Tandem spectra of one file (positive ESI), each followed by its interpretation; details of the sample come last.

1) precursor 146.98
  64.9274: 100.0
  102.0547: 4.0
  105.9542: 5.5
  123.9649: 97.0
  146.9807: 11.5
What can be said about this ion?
Reads as inorganic or metal-containing ion. Retention time: 6.8 min.

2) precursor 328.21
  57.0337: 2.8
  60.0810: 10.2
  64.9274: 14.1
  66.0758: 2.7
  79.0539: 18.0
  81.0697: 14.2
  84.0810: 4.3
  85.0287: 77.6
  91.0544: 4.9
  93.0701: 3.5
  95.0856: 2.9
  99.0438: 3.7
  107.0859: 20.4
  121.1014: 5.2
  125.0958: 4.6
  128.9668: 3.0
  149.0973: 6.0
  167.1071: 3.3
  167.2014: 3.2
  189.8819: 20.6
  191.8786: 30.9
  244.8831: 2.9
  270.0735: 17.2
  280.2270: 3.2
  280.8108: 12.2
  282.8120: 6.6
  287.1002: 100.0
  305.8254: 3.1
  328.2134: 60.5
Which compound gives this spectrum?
Small ions: 121.1014 C9H13+, 107.0859 C8H11+, 85.0287 C4H5O2+, 81.0697 C6H9+, 79.0539 C6H7+, 60.0810 C3H10N+. Formula: undetermined. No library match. Retention time: 6.8 min.

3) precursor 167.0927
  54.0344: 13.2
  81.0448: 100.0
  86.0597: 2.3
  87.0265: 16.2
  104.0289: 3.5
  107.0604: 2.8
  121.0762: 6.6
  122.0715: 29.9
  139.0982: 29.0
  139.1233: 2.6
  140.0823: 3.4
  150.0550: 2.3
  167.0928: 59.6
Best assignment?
Small ions: 139.0982 C6H11N4+, 122.0715 C6H8N3+, 121.0762 C7H9N2+, 81.0448 C4H5N2+. Formula: undetermined. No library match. Retention time: 6.8 min.

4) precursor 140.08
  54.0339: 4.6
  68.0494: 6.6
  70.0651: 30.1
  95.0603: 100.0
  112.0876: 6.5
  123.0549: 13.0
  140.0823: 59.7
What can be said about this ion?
Small ions: 123.0549 C6H7N2O+, 95.0603 C5H7N2+, 70.0651 C4H8N+, 68.0494 C4H6N+. Formula: undetermined. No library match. Retention time: 6.8 min.

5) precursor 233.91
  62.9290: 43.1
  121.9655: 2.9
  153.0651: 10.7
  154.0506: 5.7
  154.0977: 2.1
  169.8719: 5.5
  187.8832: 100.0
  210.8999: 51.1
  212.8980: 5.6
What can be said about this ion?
Reads as inorganic or metal-containing ion. Retention time: 6.8 min.

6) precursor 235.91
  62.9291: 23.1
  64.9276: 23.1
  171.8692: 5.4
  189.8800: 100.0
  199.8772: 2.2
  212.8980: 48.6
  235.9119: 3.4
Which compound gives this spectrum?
Reads as inorganic or metal-containing ion. Retention time: 6.8 min.

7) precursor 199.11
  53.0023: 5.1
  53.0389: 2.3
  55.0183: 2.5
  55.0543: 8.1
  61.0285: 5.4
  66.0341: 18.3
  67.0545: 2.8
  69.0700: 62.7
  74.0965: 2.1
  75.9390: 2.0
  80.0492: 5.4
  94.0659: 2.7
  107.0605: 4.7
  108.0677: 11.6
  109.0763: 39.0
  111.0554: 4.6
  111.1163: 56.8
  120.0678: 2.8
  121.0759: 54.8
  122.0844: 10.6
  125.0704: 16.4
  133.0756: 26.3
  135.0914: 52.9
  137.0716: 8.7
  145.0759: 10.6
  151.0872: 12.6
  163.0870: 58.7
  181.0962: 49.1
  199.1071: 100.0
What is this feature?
Small ions: 145.0759 C9H9N2+, 133.0756 C8H9N2+, 111.1163 C8H15+, 69.0700 C5H9+, 55.0543 C4H7+. Formula: undetermined. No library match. Retention time: 6.8 min.

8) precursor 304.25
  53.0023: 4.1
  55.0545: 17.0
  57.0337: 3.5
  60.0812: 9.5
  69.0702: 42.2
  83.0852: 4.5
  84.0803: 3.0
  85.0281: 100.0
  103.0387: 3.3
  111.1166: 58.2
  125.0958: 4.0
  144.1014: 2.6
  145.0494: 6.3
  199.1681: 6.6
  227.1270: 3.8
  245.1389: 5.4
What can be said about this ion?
Small ions: 111.1166 C8H15+, 85.0281 C4H5O2+, 69.0702 C5H9+, 60.0812 C3H10N+, 55.0545 C4H7+. Formula: undetermined. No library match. Retention time: 6.8 min.

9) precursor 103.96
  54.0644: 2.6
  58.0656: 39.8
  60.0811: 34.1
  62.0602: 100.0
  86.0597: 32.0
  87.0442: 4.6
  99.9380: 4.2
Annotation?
Formula: undetermined. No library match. Retention time: 6.9 min.

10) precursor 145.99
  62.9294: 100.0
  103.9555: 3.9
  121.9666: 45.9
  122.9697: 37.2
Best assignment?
Reads as inorganic or metal-containing ion. Retention time: 6.9 min.

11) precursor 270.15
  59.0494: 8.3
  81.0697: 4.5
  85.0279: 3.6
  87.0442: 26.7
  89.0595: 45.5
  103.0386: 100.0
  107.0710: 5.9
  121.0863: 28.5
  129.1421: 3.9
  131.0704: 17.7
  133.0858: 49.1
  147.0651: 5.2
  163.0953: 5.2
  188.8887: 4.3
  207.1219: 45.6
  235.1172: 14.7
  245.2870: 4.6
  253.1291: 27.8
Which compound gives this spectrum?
Small ions: 133.0858 C6H13O3+, 121.0863 C5H13O3+, 89.0595 C4H9O2+, 87.0442 C4H7O2+, 59.0494 C3H7O+. Formula: undetermined. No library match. Retention time: 6.9 min.

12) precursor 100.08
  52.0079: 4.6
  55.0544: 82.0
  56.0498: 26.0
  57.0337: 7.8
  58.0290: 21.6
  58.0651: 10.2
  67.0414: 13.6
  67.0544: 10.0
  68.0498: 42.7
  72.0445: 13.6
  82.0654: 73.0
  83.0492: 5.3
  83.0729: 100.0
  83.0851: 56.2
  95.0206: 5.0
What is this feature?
Formula: undetermined. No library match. Retention time: 6.9 min.

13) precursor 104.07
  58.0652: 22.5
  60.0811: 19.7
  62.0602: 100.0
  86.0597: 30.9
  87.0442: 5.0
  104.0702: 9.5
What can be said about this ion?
Small ions: 87.0442 C4H7O2+, 86.0597 C4H8NO+, 62.0602 C2H8NO+, 60.0811 C3H10N+, 58.0652 C3H8N+. Formula: undetermined. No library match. Retention time: 6.9 min.

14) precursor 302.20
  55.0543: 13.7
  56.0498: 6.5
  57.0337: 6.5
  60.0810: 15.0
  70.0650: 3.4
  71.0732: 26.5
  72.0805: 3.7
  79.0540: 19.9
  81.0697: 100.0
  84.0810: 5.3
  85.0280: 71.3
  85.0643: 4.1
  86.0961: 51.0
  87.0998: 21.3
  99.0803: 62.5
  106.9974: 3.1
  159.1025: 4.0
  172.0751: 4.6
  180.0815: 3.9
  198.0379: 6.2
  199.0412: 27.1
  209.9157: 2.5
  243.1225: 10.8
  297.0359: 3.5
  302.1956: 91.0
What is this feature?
Small ions: 99.0803 C6H11O+, 86.0961 C5H12N+, 85.0280 C4H5O2+, 84.0810 C5H10N+, 81.0697 C6H9+, 79.0540 C6H7+, 60.0810 C3H10N+, 57.0337 C3H5O+, 56.0498 C3H6N+, 55.0543 C4H7+. Formula: undetermined. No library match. Retention time: 6.9 min.

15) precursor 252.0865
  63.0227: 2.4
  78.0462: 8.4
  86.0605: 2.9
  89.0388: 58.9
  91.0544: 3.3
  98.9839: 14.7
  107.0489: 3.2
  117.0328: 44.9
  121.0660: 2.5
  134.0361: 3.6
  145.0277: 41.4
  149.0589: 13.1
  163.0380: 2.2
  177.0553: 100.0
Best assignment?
Small ions: 89.0388 C7H5+. Formula: undetermined. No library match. Retention time: 6.9 min.

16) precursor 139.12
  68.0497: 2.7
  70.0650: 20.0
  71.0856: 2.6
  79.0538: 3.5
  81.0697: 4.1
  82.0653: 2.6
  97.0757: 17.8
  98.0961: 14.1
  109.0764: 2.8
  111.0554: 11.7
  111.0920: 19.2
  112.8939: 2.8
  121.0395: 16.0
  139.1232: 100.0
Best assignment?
Possibly a dimer of the ion at 70.0650. Small ions: 71.0856 C5H11+. Formula: undetermined. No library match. Retention time: 6.9 min.

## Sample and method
Sample origin: Homo sapiens
Acquired on: Q Exactive
Preparation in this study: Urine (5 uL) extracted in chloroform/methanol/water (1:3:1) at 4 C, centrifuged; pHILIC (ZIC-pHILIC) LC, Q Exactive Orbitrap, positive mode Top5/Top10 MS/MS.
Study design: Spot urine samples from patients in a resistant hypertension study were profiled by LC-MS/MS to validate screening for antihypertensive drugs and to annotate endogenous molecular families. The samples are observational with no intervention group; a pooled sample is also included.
Method: pHILIC, Q Exactive, positive mode MS/MS
Smoking: NonSmoker
Clinical group: resistant hypertension patients
Material: urine
Extract: chloroform/methanol/water (1:3:1)
Dataset: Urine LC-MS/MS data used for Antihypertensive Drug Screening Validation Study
